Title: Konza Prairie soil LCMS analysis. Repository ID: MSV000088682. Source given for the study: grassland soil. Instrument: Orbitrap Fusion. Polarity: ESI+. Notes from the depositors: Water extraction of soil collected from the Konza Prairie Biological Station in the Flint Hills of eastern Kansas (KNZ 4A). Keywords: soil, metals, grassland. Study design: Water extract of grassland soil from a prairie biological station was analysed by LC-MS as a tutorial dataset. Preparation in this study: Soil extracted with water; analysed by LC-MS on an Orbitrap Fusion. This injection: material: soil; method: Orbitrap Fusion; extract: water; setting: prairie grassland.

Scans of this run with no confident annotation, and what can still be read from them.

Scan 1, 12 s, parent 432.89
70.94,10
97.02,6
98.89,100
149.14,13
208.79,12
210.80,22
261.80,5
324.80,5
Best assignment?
Likely inorganic or metal-containing ion. Estimated probability 0.65.

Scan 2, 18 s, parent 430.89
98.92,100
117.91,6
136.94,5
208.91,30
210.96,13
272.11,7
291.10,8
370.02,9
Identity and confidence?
Likely inorganic or metal-containing ion. Estimated probability 0.65.

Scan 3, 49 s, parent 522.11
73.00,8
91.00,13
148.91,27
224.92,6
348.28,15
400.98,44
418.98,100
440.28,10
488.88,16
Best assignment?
Likely inorganic or metal-containing ion. Estimated probability 0.65.

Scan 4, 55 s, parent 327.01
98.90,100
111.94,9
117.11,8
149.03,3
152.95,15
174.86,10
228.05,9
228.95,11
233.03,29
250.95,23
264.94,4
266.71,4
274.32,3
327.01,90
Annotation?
Likely inorganic or metal-containing ion. Estimated probability 0.65.

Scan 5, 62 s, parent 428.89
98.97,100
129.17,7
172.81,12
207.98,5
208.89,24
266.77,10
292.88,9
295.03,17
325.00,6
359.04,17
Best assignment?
Likely inorganic or metal-containing ion. Estimated probability 0.65.

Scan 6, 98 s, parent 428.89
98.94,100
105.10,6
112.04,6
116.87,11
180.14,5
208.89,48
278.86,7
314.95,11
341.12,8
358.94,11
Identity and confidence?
Likely inorganic or metal-containing ion. Estimated probability 0.65.

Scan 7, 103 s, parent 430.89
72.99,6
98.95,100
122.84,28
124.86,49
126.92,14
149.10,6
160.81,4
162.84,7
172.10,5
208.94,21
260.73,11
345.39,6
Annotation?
Likely inorganic or metal-containing ion. Estimated probability 0.65.

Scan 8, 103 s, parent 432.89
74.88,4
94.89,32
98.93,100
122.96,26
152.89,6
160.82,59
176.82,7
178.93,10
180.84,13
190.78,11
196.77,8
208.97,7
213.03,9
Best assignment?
Likely inorganic or metal-containing ion. Estimated probability 0.65.

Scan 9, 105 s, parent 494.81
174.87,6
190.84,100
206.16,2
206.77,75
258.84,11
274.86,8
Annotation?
Likely inorganic or metal-containing ion. Estimated probability 0.65.

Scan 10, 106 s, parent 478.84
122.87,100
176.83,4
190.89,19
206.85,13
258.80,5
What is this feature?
Likely inorganic or metal-containing ion. Estimated probability 0.65.

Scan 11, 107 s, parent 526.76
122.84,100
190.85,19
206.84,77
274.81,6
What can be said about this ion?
Likely inorganic or metal-containing ion. Estimated probability 0.65.

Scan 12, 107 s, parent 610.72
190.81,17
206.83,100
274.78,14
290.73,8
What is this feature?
Likely inorganic or metal-containing ion. Estimated probability 0.65.

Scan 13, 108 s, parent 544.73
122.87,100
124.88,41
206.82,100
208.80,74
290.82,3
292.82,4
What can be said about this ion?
Likely inorganic or metal-containing ion. Estimated probability 0.65.

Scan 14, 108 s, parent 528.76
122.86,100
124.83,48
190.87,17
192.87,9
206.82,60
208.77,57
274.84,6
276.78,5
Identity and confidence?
Likely inorganic or metal-containing ion. Estimated probability 0.65.

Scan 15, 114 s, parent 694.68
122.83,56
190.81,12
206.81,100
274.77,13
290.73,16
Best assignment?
Likely inorganic or metal-containing ion. Estimated probability 0.65.

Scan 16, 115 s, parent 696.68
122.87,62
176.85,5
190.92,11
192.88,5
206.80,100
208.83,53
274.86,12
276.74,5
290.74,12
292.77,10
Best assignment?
Likely inorganic or metal-containing ion. Estimated probability 0.65.

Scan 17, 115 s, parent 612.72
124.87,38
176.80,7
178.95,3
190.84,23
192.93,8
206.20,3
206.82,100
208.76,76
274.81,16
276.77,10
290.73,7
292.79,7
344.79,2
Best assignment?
Likely inorganic or metal-containing ion. Estimated probability 0.65.

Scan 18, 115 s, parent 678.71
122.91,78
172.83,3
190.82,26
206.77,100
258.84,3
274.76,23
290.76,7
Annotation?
Likely inorganic or metal-containing ion. Estimated probability 0.65.

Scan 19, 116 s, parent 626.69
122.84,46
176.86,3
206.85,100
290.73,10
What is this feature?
Likely inorganic or metal-containing ion. Estimated probability 0.65.

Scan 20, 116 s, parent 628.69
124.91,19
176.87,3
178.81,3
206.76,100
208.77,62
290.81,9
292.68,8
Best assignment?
Likely inorganic or metal-containing ion. Estimated probability 0.65.

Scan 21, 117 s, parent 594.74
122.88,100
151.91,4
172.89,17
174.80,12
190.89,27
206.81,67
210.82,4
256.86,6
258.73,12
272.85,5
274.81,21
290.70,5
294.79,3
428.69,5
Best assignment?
Likely inorganic or metal-containing ion. Estimated probability 0.65.

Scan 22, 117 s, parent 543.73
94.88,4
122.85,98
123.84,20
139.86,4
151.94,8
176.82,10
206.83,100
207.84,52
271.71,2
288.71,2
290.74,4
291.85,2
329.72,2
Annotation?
Likely inorganic or metal-containing ion. Estimated probability 0.65.

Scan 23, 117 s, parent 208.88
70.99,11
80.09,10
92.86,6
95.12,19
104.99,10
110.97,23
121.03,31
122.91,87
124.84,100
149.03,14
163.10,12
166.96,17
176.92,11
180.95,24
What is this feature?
Likely inorganic or metal-containing ion. Estimated probability 0.65.

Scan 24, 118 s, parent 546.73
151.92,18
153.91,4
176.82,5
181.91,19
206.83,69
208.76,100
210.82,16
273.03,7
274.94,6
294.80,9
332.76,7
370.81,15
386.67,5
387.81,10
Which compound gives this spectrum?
Likely inorganic or metal-containing ion. Estimated probability 0.65.

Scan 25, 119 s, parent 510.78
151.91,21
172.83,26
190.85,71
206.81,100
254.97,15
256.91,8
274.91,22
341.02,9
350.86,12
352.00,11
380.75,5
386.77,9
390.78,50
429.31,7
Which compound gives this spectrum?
Likely inorganic or metal-containing ion. Estimated probability 0.65.

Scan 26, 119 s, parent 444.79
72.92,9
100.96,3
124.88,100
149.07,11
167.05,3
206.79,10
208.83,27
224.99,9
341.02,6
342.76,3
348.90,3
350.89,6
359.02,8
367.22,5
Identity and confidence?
Likely inorganic or metal-containing ion. Estimated probability 0.65.

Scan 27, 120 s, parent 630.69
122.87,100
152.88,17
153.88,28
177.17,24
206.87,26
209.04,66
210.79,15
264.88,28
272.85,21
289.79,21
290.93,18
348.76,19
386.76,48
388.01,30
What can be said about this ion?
Likely inorganic or metal-containing ion. Estimated probability 0.65.

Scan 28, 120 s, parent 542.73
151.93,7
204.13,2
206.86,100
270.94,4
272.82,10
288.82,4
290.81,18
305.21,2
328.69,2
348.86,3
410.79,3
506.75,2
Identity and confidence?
Likely inorganic or metal-containing ion. Estimated probability 0.65.

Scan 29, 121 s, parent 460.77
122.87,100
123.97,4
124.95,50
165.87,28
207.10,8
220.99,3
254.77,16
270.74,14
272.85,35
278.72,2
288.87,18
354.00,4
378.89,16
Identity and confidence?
Likely inorganic or metal-containing ion. Estimated probability 0.65.
